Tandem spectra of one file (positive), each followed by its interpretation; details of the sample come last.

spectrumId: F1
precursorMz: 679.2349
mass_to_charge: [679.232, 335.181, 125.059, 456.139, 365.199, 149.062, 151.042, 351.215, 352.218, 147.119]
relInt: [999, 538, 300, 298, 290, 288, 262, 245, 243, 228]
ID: Tentative composition C34H40NaO13+. This ion alone may not settle the call. Elutes at 3.9 min.
Annotated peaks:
  679.232: C34H40NaO13+ precursor
  335.181: C17H28NaO5+
  125.059: C7H9O2+

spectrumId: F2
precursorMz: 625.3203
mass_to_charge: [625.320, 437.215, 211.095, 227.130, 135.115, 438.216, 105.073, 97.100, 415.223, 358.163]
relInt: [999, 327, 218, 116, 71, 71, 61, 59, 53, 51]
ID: Tentative composition C30H50NaO12+. This scan alone may not settle the call. Elutes at 5.1 min.
Annotated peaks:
  625.320: C30H50NaO12+ precursor
  358.163: C17H26O8+•

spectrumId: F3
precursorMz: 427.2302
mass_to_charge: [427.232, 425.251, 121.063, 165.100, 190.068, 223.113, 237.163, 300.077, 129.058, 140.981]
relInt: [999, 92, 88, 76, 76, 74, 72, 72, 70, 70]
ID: The ion is C20H36NaO8+. This ion alone may not settle the call. Elutes at 4.2 min.

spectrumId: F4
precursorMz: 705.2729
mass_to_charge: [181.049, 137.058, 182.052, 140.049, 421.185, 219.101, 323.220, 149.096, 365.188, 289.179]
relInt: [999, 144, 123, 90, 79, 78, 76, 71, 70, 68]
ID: Likely formula C35H44O15 ([M+H]+, ion C35H45O15+). This scan alone may not settle the call. Elutes at 3.7 min.
Candidates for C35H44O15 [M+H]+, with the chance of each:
  COc1cc(CC(CO)C(CO)Cc2ccc(OC3OC(COC(=O)c4cc(OC)c(O)c(OC)c4)C(O)C(O)C3O)c(OC)c2)ccc1O (in silico) 0.13
  other 0.87
Annotated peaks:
  421.185: C22H29O8+
  365.188: C27H25O+
  323.220: C19H31O4+
  289.179: C18H25O3+
  219.101: C13H15O3+
  181.049: C9H9O4+
  149.096: C10H13O+

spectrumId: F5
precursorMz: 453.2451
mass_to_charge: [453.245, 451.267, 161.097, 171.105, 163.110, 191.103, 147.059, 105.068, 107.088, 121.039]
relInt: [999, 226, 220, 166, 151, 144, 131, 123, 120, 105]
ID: Tentative composition C22H38NaO8+. This spectrum alone may not be enough to confirm it. Elutes at 4.7 min.

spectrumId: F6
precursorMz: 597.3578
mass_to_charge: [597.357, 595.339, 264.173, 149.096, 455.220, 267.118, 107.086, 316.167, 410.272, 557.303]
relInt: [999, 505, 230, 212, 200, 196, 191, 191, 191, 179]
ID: Small ions: 107.086 C8H11+. Elutes at 4.8 min.

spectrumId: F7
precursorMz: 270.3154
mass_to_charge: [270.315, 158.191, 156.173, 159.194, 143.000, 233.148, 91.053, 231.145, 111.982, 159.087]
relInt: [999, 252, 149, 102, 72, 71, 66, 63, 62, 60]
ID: The ion is C18H40N+. Elutes at 5.2 min.

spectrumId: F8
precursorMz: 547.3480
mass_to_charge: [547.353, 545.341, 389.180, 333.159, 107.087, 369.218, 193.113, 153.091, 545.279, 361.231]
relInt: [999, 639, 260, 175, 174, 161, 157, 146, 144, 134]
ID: Unassigned. Elutes at 5.0 min.

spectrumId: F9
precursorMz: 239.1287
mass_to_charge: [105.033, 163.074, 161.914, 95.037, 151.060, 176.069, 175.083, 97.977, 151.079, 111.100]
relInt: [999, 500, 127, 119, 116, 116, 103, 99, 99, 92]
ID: Likely formula C13H18O4 ([M+H]+, ion C13H19O4+). Class: Benzene and substituted derivatives. This scan alone may not settle the call. Elutes at 4.3 min.
Candidates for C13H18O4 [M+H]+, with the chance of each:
  1-(2-hydroxypropoxy)propan-2-yl benzoate, CC(O)COCC(C)OC(=O)c1ccccc1 0.11
  3-(3-hydroxypropoxy)propyl benzoate, O=C(OCCCOCCCO)c1ccccc1 0.08
  2-(2-hydroxypropoxy)propyl benzoate, CC(O)COC(C)COC(=O)c1ccccc1 0.07
  1-(1-hydroxypropan-2-yloxy)propan-2-yl benzoate, CC(CO)OCC(C)OC(=O)c1ccccc1 0.05
  2-(1-hydroxypropan-2-yloxy)propyl benzoate, CC(CO)OC(C)COC(=O)c1ccccc1 0.04
  other 0.65
Annotated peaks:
  163.074: C10H11O2+
  105.033: C7H5O+

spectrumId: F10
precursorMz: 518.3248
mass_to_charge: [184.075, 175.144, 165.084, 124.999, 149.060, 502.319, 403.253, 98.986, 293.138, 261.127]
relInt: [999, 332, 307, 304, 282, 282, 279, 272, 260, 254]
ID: Tentative composition C26H49NO7P+. Elutes at 5.2 min.

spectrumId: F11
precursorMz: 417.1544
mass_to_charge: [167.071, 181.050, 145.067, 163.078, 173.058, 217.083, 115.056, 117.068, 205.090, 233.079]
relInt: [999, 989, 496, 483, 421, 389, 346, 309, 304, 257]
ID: Tentative composition C22H25O8+. This scan alone may not settle the call. Much of the strong signal is not assigned to this ion. Elutes at 3.9 min.

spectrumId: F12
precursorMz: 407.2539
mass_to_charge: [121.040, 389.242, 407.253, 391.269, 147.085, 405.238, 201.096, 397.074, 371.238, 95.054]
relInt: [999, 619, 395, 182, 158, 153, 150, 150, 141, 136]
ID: Tentative composition C22H35N2O5+. Elutes at 4.8 min.
Annotated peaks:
  407.253: C22H35N2O5+ precursor
  389.242: C22H33N2O4+
  121.040: C6H5N2O+

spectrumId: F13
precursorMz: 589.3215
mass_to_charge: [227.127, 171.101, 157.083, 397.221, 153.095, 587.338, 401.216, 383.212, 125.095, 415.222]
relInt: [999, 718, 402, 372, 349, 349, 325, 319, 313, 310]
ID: The ion is C29H49O12+. This scan alone may not settle the call. Elutes at 5.0 min.

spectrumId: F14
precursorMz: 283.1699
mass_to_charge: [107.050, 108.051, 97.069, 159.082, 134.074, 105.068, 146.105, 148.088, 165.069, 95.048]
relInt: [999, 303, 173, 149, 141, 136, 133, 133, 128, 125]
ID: Tentative composition C19H23O2+. Much of the strong signal is not assigned to this ion. Elutes at 3.9 min.

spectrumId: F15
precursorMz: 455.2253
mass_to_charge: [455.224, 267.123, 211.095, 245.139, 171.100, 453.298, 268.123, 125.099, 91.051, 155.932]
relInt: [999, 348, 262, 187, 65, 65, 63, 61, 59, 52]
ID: Tentative composition C21H36NaO9+. Elutes at 4.3 min.

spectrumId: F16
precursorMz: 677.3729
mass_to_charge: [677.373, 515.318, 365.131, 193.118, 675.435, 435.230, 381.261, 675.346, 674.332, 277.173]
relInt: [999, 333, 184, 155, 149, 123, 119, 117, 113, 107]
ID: Tentative composition C31H58NaO14+. This scan alone may not settle the call. Elutes at 5.5 min.

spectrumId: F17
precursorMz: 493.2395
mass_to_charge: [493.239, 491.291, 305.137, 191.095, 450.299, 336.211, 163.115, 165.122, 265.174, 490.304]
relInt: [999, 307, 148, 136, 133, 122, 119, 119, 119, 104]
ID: Small ions: 165.122 C6H17N2O3+. Elutes at 4.7 min.

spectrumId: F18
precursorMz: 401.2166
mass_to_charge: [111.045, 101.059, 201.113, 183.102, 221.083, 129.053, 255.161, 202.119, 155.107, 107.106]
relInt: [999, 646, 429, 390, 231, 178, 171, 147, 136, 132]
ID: Tentative composition C20H33O8+. Elutes at 5.0 min.
Annotated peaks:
  201.113: C10H17O4+
  183.102: C10H15O3+
  155.107: C9H15O2+
  111.045: C6H7O2+
  101.059: C5H9O2+

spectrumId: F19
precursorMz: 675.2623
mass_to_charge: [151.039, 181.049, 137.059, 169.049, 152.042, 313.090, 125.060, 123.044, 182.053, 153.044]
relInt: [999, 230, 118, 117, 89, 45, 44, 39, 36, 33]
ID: [M+H]+ of C34H42O14; a weak lead is COc1cc(CC(CO)C(CO)Cc2ccc(OC3OC(COC(=O)c4ccc(O)c(OC)c4)C(O)C(O)C3O)c(OC)c2)ccc1O or something close to it. Elutes at 3.7 min.
Candidates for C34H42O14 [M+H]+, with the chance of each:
  COc1cc(CC(CO)C(CO)Cc2ccc(OC3OC(COC(=O)c4ccc(O)c(OC)c4)C(O)C(O)C3O)c(OC)c2)ccc1O 0.41
  other 0.59
Annotated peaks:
  313.090: C14H17O8+
  181.049: C9H9O4+
  169.049: C8H9O4+
  151.039: C8H7O3+
  137.059: C8H9O2+
  125.060: C7H9O2+

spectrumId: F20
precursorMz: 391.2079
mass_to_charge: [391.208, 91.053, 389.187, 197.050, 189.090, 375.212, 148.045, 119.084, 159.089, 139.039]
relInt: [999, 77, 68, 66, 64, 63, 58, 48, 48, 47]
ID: Tentative composition C20H32NaO6+. This scan alone may not settle the call. Elutes at 4.1 min.

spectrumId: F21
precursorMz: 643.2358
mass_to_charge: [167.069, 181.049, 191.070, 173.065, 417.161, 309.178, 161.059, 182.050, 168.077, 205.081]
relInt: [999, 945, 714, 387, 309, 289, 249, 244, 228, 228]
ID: Tentative composition C33H39O13+. Elutes at 4.1 min.

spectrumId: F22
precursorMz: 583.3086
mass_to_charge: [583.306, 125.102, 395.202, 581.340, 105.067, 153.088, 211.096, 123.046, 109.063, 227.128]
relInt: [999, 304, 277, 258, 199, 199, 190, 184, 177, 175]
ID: Tentative composition C28H48NaO11+. This ion alone may not settle the call. Elutes at 4.9 min.

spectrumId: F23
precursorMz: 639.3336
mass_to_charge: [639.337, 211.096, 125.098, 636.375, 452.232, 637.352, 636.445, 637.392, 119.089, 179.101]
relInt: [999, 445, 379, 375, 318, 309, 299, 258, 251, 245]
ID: Tentative composition C31H52NaO12+. This ion alone may not settle the call. Much of the strong signal is not assigned to this ion. Elutes at 5.3 min.

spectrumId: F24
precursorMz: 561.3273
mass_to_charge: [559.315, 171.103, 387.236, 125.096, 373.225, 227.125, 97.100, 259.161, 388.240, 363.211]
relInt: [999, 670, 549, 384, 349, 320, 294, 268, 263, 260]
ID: Tentative composition C28H49O11+. This scan alone may not settle the call. Elutes at 4.9 min.

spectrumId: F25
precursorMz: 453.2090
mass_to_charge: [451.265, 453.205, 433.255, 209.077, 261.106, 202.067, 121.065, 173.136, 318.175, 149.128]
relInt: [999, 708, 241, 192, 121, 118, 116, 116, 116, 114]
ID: Small ions: 149.128 C6H17N2O2+. Elutes at 4.2 min.

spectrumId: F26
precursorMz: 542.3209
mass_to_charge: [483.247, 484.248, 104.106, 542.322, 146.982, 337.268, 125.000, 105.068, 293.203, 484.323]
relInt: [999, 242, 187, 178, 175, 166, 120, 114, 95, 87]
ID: Tentatively the lipid LPC 18:2 (C26H50NO7P, [M+Na]+). Elutes at 5.4 min.
Annotated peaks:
  542.322: C26H50NNaO7P+ precursor
  483.247: C23H41NaO7P+
  146.982: C2H5NaO4P+
  104.106: C5H14NO+

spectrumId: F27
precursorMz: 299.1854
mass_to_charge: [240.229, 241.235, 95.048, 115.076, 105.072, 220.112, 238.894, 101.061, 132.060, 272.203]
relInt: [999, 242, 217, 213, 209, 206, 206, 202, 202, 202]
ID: Tentative composition C16H27O5+. Much of the strong signal is not assigned to this ion. Elutes at 4.6 min.

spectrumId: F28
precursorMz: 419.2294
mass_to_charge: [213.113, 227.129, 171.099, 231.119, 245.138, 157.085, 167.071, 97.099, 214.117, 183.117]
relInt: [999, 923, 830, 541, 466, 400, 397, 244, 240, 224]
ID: Unassigned. Elutes at 4.2 min.

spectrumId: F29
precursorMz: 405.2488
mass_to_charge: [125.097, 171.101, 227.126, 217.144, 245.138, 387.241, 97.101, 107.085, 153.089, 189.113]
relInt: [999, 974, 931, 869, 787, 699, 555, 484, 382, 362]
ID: Tentative composition C20H37O8+. Elutes at 4.3 min.

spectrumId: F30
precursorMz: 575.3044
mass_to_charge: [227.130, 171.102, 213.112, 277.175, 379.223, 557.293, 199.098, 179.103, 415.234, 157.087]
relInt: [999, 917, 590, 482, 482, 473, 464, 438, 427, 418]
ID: Tentative composition C28H47O12+. This scan alone may not settle the call. Elutes at 4.8 min.

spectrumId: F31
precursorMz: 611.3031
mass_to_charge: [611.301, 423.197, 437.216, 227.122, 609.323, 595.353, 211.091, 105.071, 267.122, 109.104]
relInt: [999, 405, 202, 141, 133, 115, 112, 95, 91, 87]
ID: The ion is C29H48NaO12+. This scan alone may not settle the call. Elutes at 5.0 min.

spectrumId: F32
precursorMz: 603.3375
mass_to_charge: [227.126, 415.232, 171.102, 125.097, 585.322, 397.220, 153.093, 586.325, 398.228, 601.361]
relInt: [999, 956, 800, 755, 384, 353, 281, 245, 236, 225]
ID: Tentative composition C30H51O12+. This scan alone may not settle the call. Elutes at 5.1 min.
Annotated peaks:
  415.232: C21H35O8+
  398.228: C21H34O7+•
  397.220: C21H33O7+
  227.126: C12H19O4+
  171.102: C9H15O3+
  125.097: C8H13O+

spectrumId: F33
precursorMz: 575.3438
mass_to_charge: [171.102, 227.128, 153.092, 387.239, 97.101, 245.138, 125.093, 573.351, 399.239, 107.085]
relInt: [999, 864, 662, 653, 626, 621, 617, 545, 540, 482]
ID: Tentative composition C29H51O11+. This scan alone may not settle the call. Elutes at 5.0 min.

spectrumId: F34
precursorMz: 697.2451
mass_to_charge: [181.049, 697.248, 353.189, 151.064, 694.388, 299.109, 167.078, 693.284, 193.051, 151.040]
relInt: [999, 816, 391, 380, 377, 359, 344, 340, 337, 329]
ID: Tentative composition C34H42NaO14+. This ion alone may not settle the call. Elutes at 3.7 min.

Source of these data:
Source given for the study: Homo sapiens
Mass spectrometer: maXis
Study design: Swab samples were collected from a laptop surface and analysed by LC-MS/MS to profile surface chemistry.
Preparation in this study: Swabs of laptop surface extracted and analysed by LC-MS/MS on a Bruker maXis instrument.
Material: laptop surface swab
Setting: laptop surface
Project: laptop v3
